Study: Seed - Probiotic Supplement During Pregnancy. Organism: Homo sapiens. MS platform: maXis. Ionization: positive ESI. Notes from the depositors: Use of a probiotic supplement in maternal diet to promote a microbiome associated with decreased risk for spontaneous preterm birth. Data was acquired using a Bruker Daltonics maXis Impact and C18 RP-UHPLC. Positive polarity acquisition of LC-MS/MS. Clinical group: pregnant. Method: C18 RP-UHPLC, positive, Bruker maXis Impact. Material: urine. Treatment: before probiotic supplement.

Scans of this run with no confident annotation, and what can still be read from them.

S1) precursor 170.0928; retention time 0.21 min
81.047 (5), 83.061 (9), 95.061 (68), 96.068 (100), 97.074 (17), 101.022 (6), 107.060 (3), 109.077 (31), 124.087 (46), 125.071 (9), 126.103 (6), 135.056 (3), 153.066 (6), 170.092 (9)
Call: Likely 3-methylhistidine, Cn1cncc1CC(N)C(=O)O (C7H11N3O2, [M+H]+). Likely class: Carboxylic acids and derivatives.
Ranked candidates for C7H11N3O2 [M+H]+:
- 3-methylhistidine, Cn1cncc1CC(N)C(=O)O 0.75
- 1-Methyl-L-histidine, Cn1cnc(CC(N)C(=O)O)c1 0.05
- none of these 0.20
Peak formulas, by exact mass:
- 83.061 C4H7N2+
- 95.061 C5H7N2+
- 109.077 C6H9N2+
- 124.087 C6H10N3+
- 125.071 C6H9N2O+
- 126.103 C6H12N3+
- 153.066 C7H9N2O2+
- 170.092 precursor

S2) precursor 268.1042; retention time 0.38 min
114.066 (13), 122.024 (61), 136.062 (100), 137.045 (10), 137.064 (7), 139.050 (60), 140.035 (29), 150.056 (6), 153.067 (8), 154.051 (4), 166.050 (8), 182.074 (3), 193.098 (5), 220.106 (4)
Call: Tentatively Adenosine, Nc1ncnc2c1ncn2C1OC(CO)C(O)C1O or a related isomer (C10H13N5O4, [M+H]+).
Ranked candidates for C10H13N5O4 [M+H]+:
- Adenosine, Nc1ncnc2c1ncn2C1OC(CO)C(O)C1O 0.23
- none of these 0.77
Peak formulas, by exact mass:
- 114.066 C4H8N3O+
- 122.024 C6H4NO2+
- 136.062 C5H6N5+
- 137.045 C5H5N4O+
- 139.050 C6H7N2O2+
- 140.035 C6H6NO3+
- 150.056 C8H8NO2+
- 153.067 C7H9N2O2+
- 154.051 C7H8NO3+
- 166.050 C8H8NO3+

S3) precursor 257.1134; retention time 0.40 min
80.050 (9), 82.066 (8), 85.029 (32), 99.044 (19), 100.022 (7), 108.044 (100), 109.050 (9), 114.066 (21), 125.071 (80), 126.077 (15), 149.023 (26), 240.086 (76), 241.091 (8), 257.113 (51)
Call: Ion C11H17N2O5+, likely [M+H]+ of C11H16N2O5; structure open.
Ranked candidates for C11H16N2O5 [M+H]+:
- 1-(beta-Ribofuranosyl)-1,4-dihydronicotinamide, NC(=O)C1=CN(C2OC(CO)C(O)C2O)C=CC1 0.45
- none of these 0.55
Peak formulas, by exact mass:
- 80.050 C5H6N+
- 82.066 C5H8N+
- 85.029 C4H5O2+
- 99.044 C5H7O2+
- 108.044 C6H6NO+
- 125.071 C6H9N2O+
- 149.023 C8H5O3+
- 257.113 precursor

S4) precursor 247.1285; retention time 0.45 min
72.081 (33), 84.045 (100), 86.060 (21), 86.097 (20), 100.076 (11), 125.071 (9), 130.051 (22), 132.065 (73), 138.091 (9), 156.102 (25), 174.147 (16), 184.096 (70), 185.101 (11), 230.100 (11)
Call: Tentatively gamma-glutamylvaline, CC(C)C(NC(=O)CCC(N)C(=O)O)C(=O)O (C10H18N2O5, [M+H]+). Likely class: Carboxylic acids and derivatives.
Ranked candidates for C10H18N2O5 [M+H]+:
- gamma-glutamylvaline, CC(C)C(NC(=O)CCC(N)C(=O)O)C(=O)O 0.51
- 2-amino-5-[[(1S)-1-carboxybutyl]amino]-5-oxopentanoic acid, CCCC(NC(=O)CCC(N)C(=O)O)C(=O)O 0.04
- H-glu-val-oh, CC(C)C(NC(=O)C(N)CCC(=O)O)C(=O)O 0.03
- none of these 0.42
Peak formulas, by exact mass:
- 72.081 C4H10N+
- 84.045 C4H6NO+
- 86.060 C4H8NO+
- 86.097 C5H12N+
- 100.076 C5H10NO+
- 125.071 C6H9N2O+
- 130.051 C5H8NO3+
- 132.065 C5H10NO3+
- 138.091 C8H12NO+
- 156.102 C8H14NO2+
- 184.096 C9H14NO3+

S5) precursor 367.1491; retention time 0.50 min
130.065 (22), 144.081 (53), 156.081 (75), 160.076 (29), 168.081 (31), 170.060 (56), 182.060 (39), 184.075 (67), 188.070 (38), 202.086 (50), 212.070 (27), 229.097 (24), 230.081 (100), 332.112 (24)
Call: Possibly a dimer of the ion at 184.075. Losses from the precursor: H2O + NH3 to 332.112. By mass alone: 144.081 C10H10N+, 130.065 C9H8N+.

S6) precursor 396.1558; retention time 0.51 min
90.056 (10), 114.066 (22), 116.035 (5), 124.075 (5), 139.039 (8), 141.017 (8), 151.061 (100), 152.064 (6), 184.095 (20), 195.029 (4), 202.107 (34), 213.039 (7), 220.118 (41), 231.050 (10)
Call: By mass alone: 139.039 C7H7O3+, 116.035 C4H6NO3+, 90.056 C3H8NO2+.

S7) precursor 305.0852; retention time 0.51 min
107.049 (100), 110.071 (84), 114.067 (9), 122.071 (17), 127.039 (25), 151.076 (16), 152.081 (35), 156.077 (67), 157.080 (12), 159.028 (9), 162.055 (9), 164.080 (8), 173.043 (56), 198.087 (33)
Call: Losses from the precursor: C5H8O4 to 173.043. By mass alone: 156.077 C6H10N3O2+, 127.039 C6H7O3+, 122.071 C6H8N3+, 110.071 C5H8N3+.

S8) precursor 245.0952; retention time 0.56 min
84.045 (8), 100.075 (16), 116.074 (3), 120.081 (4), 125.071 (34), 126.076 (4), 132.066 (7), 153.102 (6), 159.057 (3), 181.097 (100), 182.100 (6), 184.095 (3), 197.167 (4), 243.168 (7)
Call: Tentatively Cyclo(L-Pro-OMet), C[S+]([O-])CCC1NC(=O)C2CCCN2C1=O or a related isomer (C10H16N2O3S, [M+H]+). Likely class: Carboxylic acids and derivatives.
Ranked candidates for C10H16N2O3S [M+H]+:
- Cyclo(L-Pro-OMet), C[S+]([O-])CCC1NC(=O)C2CCCN2C1=O 0.58
- none of these 0.42
Peak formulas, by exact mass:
- 84.045 C4H6NO+
- 100.075 C5H10NO+
- 125.071 C6H9N2O+
- 132.066 C5H10NO3+
- 181.097 C9H13N2O2+

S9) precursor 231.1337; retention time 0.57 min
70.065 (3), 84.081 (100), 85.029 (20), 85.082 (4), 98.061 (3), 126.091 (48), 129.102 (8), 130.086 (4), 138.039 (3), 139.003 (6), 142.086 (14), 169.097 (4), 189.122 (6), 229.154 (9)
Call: Likely N,N'-Diacetyl-lysine, CC(=O)NCCCCC(NC(C)=O)C(=O)O (C10H18N2O4, [M+H]+).
Ranked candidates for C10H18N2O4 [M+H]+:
- N,N'-Diacetyl-lysine, CC(=O)NCCCCC(NC(C)=O)C(=O)O 0.73
- none of these 0.27
Peak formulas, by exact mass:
- 84.081 C5H10N+
- 85.029 C4H5O2+
- 126.091 C7H12NO+
- 129.102 C6H13N2O+
- 142.086 C7H12NO2+

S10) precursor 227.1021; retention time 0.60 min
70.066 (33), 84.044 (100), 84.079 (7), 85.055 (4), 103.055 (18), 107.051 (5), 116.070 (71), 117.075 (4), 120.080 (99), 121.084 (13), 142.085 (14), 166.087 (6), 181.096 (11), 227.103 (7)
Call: Tentative composition C10H15N2O4+. A better scan would help confirm this.
Peak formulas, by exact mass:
- 70.066 C4H8N+
- 84.044 C4H6NO+
- 103.055 C8H7+
- 116.070 C5H10NO2+
- 166.087 C9H12NO2+
- 227.103 precursor

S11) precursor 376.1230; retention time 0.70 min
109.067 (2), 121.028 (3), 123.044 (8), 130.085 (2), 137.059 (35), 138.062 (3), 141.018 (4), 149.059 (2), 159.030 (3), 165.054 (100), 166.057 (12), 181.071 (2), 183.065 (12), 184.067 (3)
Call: Tentative composition C15H22NO10+. A better scan would help confirm this.
Peak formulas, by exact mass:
- 123.044 C7H7O2+
- 137.059 C8H9O2+
- 141.018 C6H5O4+
- 165.054 C9H9O3+
- 183.065 C9H11O4+

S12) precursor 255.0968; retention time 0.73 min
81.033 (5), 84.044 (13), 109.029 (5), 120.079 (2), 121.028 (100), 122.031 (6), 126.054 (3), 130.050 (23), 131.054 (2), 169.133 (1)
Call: By mass alone: 130.050 C5H8NO3+, 109.029 C6H5O2+, 84.044 C4H6NO+, 81.033 C5H5O+. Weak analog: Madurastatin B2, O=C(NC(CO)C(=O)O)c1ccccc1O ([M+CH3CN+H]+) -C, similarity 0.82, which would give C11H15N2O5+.

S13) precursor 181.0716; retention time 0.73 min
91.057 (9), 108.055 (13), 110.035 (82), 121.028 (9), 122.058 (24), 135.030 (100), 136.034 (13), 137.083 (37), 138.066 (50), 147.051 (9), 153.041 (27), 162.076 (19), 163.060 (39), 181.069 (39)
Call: Likely Theobromine, Cn1cnc2c1c(=O)[nH]c(=O)n2C (C7H8N4O2, [M+H]+).
Ranked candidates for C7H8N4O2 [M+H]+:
- Theobromine, Cn1cnc2c1c(=O)[nH]c(=O)n2C 0.80
- none of these 0.20
Peak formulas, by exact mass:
- 108.055 C5H6N3+
- 110.035 C4H4N3O+
- 135.030 C5H3N4O+
- 137.083 C6H9N4+
- 138.066 C6H8N3O+
- 153.041 C5H5N4O2+

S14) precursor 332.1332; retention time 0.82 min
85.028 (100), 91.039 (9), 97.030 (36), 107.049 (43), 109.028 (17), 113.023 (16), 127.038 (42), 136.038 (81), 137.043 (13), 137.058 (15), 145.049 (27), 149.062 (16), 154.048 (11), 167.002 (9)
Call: Ion C14H22NO8+, likely [M+NH4]+ of C14H18O8; structure open. A better scan would help confirm this.
Ranked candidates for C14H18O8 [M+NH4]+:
- O=C(O)Cc1ccc(OC2OC(CO)C(O)C(O)C2O)cc1 0.13
- 2-Hydroxyphenylacetic acid O-b-glucoside, O=C(O)Cc1ccccc1OC1OC(CO)C(O)C(O)C1O 0.03
- none of these 0.84
Peak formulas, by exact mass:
- 85.028 C4H5O2+
- 91.039 C3H7O3+
- 97.030 C5H5O2+
- 107.049 C7H7O+
- 109.028 C6H5O2+
- 113.023 C5H5O3+
- 127.038 C6H7O3+
- 145.049 C6H9O4+

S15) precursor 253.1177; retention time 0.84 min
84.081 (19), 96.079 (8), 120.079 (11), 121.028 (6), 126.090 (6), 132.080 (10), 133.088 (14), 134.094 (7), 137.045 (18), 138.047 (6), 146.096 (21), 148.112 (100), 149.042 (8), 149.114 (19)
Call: Tentative composition C12H17N2O4+. A better scan would help confirm this.
Peak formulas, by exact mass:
- 84.081 C5H10N+
- 121.028 C7H5O2+
- 146.096 C10H12N+
- 148.112 C10H14N+

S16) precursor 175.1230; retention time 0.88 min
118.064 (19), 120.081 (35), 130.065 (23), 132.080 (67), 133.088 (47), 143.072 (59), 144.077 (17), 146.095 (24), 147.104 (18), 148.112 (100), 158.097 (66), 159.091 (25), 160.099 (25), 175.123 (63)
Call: Ion formula C11H15N2+; adduct and structure open. A better scan would help confirm this.
Peak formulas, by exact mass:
- 120.081 C8H10N+
- 130.065 C9H8N+
- 147.104 C10H13N+•
- 148.112 C10H14N+
- 158.097 C11H12N+
- 159.091 C10H11N2+
- 175.123 precursor

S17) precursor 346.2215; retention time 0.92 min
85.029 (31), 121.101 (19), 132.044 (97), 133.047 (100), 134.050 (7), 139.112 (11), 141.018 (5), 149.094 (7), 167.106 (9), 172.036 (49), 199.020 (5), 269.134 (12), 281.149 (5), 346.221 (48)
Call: By mass alone: 139.112 C9H15O+, 121.101 C9H13+, 85.029 C4H5O2+.

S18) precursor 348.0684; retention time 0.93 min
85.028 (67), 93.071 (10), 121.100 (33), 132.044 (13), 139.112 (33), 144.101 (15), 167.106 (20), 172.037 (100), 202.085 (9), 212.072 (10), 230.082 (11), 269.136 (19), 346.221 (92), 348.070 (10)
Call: Tentative composition C14H15NNaO8+. A better scan would help confirm this.

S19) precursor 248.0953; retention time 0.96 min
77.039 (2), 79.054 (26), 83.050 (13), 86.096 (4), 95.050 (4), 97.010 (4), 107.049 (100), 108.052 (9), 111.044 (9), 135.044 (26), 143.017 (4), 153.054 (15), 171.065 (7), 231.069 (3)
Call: Tentative composition C10H18NO4S+.
Peak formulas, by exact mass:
- 79.054 C6H7+
- 83.050 C5H7O+
- 95.050 C6H7O+
- 97.010 C5H5S+
- 107.049 C7H7O+
- 111.044 C6H7O2+
- 135.044 C8H7O2+
- 153.054 C8H9O3+
- 171.065 C8H11O4+

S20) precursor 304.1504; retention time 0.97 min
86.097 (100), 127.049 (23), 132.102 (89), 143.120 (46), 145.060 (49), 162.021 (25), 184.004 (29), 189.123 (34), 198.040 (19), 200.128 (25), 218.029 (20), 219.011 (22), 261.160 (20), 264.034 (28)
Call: Ion C12H22N3O6+, likely [M+H]+ of C12H21N3O6; structure open.

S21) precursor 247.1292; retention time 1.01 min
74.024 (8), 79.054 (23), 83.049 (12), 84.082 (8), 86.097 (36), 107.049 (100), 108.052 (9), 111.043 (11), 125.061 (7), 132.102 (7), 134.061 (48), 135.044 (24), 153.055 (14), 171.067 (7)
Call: Tentative composition C10H19N2O5+.
Peak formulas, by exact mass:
- 74.024 C2H4NO2+
- 79.054 C6H7+
- 83.049 C5H7O+
- 84.082 C5H10N+
- 86.097 C5H12N+
- 107.049 C7H7O+
- 111.043 C6H7O2+
- 132.102 C6H14NO2+
- 134.061 C8H8NO+
- 135.044 C8H7O2+
- 153.055 C8H9O3+

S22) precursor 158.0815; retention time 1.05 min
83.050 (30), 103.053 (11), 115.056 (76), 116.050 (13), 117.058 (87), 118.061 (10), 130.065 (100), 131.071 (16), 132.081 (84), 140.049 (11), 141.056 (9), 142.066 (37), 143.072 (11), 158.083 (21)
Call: Losses from the precursor: C2H5NO2 to 83.050. By mass alone: 83.050 C5H7O+.

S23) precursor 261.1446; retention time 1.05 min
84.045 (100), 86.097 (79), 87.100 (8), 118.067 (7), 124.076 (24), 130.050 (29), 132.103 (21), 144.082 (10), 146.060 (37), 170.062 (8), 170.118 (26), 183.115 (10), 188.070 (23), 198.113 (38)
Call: Tentatively gamma-Glutamylleucine, CC(C)CC(NC(=O)CCC(N)C(=O)O)C(=O)O or a related isomer (C11H20N2O5, [M+H]+).
Ranked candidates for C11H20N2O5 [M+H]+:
- gamma-Glutamylleucine, CC(C)CC(NC(=O)CCC(N)C(=O)O)C(=O)O 0.10
- gamma-Glu-Ile, CCC(C)C(NC(=O)CCC(N)C(=O)O)C(=O)O 0.06
- none of these 0.84
Peak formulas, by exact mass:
- 84.045 C4H6NO+
- 86.097 C5H12N+
- 124.076 C7H10NO+
- 130.050 C5H8NO3+
- 132.103 C6H14NO2+
- 144.082 C10H10N+
- 146.060 C9H8NO+
- 170.118 C9H16NO2+
- 198.113 C10H16NO3+

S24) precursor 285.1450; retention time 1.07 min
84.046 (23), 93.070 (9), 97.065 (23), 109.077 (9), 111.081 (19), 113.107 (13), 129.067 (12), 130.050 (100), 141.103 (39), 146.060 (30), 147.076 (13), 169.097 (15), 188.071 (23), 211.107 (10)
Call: Tentative composition C13H21N2O5+.
Peak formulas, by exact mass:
- 93.070 C7H9+
- 97.065 C6H9O+
- 109.077 C6H9N2+
- 111.081 C7H11O+
- 113.107 C6H13N2+
- 129.067 C5H9N2O2+
- 130.050 C5H8NO3+
- 141.103 C7H13N2O+
- 146.060 C9H8NO+
- 147.076 C5H11N2O3+
- 169.097 C8H13N2O2+
- 188.071 C11H10NO2+

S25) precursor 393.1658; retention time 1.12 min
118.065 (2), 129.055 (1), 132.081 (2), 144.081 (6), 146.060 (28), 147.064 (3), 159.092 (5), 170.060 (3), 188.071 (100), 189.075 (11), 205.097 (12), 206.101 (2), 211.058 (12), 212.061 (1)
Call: By mass alone: 159.092 C10H11N2+, 144.081 C10H10N+.

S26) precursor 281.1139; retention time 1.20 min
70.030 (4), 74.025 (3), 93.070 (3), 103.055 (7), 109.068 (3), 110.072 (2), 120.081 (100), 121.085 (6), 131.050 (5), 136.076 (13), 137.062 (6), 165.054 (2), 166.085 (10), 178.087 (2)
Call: Tentatively beta-aspartyl-phenylalanine, NC(CC(=O)NC(Cc1ccccc1)C(=O)O)C(=O)O (C13H16N2O5, [M+H]+).
Ranked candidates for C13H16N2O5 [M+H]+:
- beta-aspartyl-phenylalanine, NC(CC(=O)NC(Cc1ccccc1)C(=O)O)C(=O)O 0.52
- Asp-Phe, NC(CC(=O)O)C(=O)NC(Cc1ccccc1)C(=O)O 0.06
- none of these 0.42
Peak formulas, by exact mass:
- 103.055 C8H7+
- 120.081 C8H10N+
- 131.050 C9H7O+
- 136.076 C8H10NO+

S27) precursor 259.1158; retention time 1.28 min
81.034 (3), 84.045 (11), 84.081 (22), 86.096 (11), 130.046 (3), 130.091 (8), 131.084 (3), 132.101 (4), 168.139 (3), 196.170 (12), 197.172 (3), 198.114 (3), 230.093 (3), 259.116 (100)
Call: By mass alone: 84.081 C5H10N+, 84.045 C4H6NO+, 81.034 C5H5O+.

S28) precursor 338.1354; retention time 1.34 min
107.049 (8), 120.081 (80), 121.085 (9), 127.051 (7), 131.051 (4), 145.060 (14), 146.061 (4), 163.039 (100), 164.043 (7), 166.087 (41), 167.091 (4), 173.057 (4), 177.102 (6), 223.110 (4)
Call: Likely Asp-Gly-Phe, NC(CC(=O)O)C(=O)NCC(=O)NC(Cc1ccccc1)C(=O)O or a close isomer (C15H19N3O6, [M+H]+).
Ranked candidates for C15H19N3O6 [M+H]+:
- Asp-Gly-Phe, NC(CC(=O)O)C(=O)NCC(=O)NC(Cc1ccccc1)C(=O)O 0.74
- none of these 0.26
Peak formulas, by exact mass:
- 107.049 C7H7O+
- 120.081 C8H10N+
- 127.051 C5H7N2O2+
- 163.039 C9H7O3+
- 166.087 C9H12NO2+
- 173.057 C6H9N2O4+

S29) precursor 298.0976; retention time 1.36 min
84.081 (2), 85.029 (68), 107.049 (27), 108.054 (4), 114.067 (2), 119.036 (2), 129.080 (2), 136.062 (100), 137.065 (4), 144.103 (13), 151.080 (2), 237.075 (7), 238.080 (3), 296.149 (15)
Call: Tentatively 5'-methylthioadenosine, CSCC1OC(n2cnc3c(N)ncnc32)C(O)C1O or a related isomer (C11H15N5O3S, [M+H]+).
Ranked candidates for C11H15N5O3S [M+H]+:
- 5'-methylthioadenosine, CSCC1OC(n2cnc3c(N)ncnc32)C(O)C1O 0.22
- CCSC1OC(n2cnc3c(N)ncnc32)C(O)C1O (in silico) 0.03
- none of these 0.75
Peak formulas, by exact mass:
- 85.029 C4H5O2+
- 107.049 C7H7O+
- 136.062 C5H6N5+
- 144.103 C7H14NO2+
